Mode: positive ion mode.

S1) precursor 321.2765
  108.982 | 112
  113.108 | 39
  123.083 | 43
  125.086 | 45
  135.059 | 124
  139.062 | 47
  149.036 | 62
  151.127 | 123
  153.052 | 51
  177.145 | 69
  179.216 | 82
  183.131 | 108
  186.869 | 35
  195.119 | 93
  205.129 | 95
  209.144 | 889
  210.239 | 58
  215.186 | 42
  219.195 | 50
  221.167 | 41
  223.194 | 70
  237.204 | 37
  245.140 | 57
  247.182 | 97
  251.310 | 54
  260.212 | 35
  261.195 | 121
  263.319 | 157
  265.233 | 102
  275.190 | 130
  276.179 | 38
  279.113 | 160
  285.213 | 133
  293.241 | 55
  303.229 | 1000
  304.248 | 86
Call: Tentative composition C19H38NaO2+. This scan alone may not settle the call. Some main peaks are unassigned, so the spectrum may be mixed. It comes off at 17.8 min.

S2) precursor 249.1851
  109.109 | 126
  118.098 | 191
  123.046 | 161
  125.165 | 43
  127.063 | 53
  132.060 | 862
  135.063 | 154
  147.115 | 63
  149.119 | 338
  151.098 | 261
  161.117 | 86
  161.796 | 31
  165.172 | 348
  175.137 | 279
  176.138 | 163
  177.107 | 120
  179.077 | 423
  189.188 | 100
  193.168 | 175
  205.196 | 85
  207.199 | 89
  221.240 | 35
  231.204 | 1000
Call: The ion is C16H25O2+. This scan alone may not settle the call. Some main peaks are unassigned, so the spectrum may be mixed. It comes off at 17.4 min.

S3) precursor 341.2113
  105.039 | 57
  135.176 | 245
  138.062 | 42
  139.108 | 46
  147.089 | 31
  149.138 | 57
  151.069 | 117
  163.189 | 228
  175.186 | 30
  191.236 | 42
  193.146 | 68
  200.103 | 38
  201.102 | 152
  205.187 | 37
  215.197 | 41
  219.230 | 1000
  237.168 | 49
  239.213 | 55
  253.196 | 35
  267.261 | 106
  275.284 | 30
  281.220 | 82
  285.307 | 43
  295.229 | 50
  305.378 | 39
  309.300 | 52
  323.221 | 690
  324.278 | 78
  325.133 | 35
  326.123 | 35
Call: The ion is C22H29O3+. This scan alone may not settle the call. Some main peaks are unassigned, so the spectrum may be mixed. It comes off at 17.6 min.

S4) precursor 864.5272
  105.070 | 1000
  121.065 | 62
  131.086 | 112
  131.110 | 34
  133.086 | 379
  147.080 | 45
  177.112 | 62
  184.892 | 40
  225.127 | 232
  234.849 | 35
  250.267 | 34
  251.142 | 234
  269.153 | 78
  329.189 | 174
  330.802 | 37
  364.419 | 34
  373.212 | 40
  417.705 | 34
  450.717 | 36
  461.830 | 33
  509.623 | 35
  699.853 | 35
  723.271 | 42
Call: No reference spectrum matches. No confident formula. Small ions: 133.086 C6H13O3+, 131.086 C10H11+, 121.065 C8H9O+, 105.070 C8H9+. Often a marker: 133.086 (polyethylene glycol unit); isomers are possible. It comes off at 17.7 min.

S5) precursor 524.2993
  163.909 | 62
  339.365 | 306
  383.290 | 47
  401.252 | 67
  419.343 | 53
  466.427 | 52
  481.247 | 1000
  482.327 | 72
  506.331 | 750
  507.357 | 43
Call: The ion is C24H47NO9P+. This scan alone may not settle the call. It comes off at 16.9 min.

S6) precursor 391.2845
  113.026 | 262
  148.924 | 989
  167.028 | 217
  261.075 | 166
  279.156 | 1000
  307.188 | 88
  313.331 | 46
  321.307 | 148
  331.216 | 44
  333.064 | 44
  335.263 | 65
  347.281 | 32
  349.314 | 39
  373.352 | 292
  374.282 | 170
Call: Tentative composition C24H39O4+. Some main peaks are unassigned, so the spectrum may be mixed. It comes off at 16.9 min.

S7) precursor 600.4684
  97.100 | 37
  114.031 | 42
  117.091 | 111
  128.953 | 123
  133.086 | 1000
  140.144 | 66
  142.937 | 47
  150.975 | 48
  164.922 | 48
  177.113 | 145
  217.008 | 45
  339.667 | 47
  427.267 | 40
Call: [M+NH4]+ of C30H62O10; probably Polidocanol, CCCCCCCCCCCCOCCOCCOCCOCCOCCOCCOCCOCCOCCO or a near isomer. Class: Organooxygen compounds. Estimated probability 0.86. It comes off at 17.5 min.
Annotated peaks: 177.113 = C8H17O4+ | 133.086 = C6H13O3+ | 117.091 = C6H13O2+
Chance of each structure for C30H62O10 [M+NH4]+: 86% Polidocanol, CCCCCCCCCCCCOCCOCCOCCOCCOCCOCCOCCOCCOCCO | 14% none of these

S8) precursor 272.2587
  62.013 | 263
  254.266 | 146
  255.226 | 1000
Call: The ion is C16H34NO2+. This scan alone may not settle the call. Some main peaks are unassigned, so the spectrum may be mixed. It comes off at 17.9 min.

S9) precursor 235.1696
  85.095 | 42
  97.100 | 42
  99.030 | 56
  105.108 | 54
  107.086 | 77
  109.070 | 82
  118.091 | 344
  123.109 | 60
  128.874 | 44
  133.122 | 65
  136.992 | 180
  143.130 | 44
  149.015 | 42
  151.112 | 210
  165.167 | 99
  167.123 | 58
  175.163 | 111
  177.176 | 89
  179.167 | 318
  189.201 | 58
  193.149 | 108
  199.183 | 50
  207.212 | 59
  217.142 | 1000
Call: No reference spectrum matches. No confident formula. Small ions: 151.112 C10H15O+. It comes off at 17.0 min.

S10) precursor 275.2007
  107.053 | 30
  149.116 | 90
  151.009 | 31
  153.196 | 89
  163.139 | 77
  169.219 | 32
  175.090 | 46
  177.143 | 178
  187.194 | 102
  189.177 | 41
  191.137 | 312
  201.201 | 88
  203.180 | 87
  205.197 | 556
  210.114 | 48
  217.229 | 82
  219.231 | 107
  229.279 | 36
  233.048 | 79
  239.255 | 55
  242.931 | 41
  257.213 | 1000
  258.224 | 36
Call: The ion is C18H27O2+. This scan alone may not settle the call. Some main peaks are unassigned, so the spectrum may be mixed. It comes off at 17.1 min.

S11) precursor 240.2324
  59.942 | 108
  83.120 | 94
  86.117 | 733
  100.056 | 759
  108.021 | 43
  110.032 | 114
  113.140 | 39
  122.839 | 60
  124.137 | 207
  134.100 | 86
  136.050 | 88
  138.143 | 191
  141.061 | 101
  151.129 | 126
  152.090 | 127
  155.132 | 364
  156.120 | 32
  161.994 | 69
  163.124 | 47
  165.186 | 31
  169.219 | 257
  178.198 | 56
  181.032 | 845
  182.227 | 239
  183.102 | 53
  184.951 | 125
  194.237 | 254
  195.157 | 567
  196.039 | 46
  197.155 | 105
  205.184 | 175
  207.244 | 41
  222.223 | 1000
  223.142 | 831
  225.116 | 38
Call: Tentative composition C15H30NO+. Some main peaks are unassigned, so the spectrum may be mixed. It comes off at 18.0 min.

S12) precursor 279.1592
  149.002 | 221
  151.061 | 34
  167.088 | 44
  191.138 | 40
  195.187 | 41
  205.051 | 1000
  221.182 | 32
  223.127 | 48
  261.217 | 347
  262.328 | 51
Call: The ion is C16H23O4+. This scan alone may not settle the call. Some main peaks are unassigned, so the spectrum may be mixed. It comes off at 17.5 min.

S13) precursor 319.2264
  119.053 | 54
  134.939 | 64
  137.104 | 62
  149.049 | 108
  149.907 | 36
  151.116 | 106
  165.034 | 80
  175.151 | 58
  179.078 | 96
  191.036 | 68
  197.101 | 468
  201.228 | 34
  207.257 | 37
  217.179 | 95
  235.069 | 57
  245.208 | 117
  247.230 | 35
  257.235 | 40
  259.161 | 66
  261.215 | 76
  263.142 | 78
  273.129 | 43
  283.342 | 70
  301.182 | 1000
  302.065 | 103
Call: Tentative composition C20H31O3+. Some main peaks are unassigned, so the spectrum may be mixed. It comes off at 16.9 min.

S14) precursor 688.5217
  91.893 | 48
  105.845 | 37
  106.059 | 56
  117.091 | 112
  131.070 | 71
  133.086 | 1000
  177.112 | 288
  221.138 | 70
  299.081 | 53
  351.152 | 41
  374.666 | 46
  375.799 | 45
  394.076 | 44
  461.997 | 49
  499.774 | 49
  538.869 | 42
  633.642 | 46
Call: Tentatively CCCCCCCCCCCCOCCOCCOCCOCCOCCOCCOCCOCCOCCOCCOCCO or a related isomer (C34H70O12, [M+NH4]+). Class: Organooxygen compounds. Estimated probability 0.65. It comes off at 17.2 min.
Annotated peaks: 221.138 = C10H21O5+ | 177.112 = C8H17O4+ | 133.086 = C6H13O3+ | 131.070 = C6H11O3+ | 117.091 = C6H13O2+
Chance of each structure for C34H70O12 [M+NH4]+: 65% CCCCCCCCCCCCOCCOCCOCCOCCOCCOCCOCCOCCOCCOCCOCCO | 35% none of these

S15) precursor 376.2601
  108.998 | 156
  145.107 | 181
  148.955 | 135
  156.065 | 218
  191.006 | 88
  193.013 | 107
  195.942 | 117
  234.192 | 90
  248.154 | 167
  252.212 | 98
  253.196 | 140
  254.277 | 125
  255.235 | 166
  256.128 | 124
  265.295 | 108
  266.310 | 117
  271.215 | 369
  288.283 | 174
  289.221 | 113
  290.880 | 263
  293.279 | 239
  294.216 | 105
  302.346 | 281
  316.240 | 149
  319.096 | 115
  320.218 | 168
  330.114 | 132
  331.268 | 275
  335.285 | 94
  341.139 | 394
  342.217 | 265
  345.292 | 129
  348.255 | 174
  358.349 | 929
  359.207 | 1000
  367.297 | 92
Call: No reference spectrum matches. No confident formula. Neutral losses: C2H4O2 to 316.240. Small ions: 156.065 C7H10NO3+. It comes off at 17.7 min.

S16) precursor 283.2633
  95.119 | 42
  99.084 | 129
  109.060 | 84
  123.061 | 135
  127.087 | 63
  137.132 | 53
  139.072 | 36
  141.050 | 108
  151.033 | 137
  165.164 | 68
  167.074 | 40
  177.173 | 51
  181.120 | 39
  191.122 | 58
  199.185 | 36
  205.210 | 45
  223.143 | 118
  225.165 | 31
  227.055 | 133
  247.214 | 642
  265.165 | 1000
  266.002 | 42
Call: The ion is C18H35O2+. This scan alone may not settle the call. Some main peaks are unassigned, so the spectrum may be mixed. It comes off at 16.9 min.

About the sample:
Source: Homo sapiens
Acquired on: LTQ Orbitrap Velos
Sample: time: 36 h; method: lipidomics LC-MS/MS, positive mode, HSS T3, LTQ Orbitrap Velos; treatment: mock infection (no virus); material: primary lung fibroblasts
Dataset: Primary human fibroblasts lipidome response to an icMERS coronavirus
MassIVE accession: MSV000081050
